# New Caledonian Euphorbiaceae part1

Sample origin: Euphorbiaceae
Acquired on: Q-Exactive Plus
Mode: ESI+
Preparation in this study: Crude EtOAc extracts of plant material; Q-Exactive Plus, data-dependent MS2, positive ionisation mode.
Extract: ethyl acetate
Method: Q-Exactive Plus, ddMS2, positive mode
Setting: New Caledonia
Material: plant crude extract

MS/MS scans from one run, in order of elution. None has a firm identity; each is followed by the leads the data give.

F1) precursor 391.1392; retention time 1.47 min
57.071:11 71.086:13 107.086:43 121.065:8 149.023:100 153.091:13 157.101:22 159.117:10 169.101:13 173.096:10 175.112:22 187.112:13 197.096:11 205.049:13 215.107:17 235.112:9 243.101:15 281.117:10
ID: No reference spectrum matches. Formula: undetermined. By mass alone: 169.101 C13H13+, 159.117 C12H15+, 157.101 C12H13+, 121.065 C8H9O+, 107.086 C8H11+, 71.086 C5H11+, 57.071 C4H9+.

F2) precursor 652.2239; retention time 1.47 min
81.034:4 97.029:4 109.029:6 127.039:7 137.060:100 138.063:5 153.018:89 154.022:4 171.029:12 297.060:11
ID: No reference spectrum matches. Formula: undetermined. By mass alone: 127.039 C6H7O3+, 109.029 C6H5O2+.

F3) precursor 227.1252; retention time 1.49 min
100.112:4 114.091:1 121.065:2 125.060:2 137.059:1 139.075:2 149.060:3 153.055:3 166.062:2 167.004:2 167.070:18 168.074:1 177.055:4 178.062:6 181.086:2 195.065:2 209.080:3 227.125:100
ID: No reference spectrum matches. Formula: undetermined. By mass alone: 153.055 C8H9O3+.

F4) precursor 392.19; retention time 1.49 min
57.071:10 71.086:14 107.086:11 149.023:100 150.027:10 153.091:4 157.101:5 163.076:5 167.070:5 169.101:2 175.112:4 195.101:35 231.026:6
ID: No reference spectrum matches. Formula: undetermined. By mass alone: 157.101 C12H13+, 107.086 C8H11+, 71.086 C5H11+, 57.071 C4H9+.

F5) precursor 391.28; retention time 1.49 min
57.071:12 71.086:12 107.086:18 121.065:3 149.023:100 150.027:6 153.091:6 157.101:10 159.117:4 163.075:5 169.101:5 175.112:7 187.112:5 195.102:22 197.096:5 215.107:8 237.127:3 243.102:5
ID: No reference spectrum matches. Formula: undetermined. By mass alone: 157.101 C12H13+, 107.086 C8H11+, 71.086 C5H11+, 57.071 C4H9+.

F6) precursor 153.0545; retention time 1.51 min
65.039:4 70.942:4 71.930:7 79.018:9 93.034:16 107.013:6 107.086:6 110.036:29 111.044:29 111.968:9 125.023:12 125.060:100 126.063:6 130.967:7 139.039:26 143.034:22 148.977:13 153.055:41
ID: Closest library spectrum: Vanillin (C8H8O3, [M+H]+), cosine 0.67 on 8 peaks; too weak to name it. Formula: undetermined. By mass alone: 139.039 C7H7O3+, 125.060 C7H9O2+, 125.023 C6H5O3+, 111.044 C6H7O2+, 93.034 C6H5O+, 79.018 C5H3O+.

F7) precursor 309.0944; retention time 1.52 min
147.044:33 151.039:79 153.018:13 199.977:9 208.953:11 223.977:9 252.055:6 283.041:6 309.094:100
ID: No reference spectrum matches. Formula: undetermined.

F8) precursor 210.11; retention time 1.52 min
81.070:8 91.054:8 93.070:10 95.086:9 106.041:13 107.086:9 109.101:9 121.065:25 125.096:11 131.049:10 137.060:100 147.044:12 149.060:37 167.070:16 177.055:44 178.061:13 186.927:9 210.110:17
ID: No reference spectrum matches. Formula: undetermined. By mass alone: 125.096 C8H13O+, 109.101 C8H13+, 95.086 C7H11+, 81.070 C6H9+.
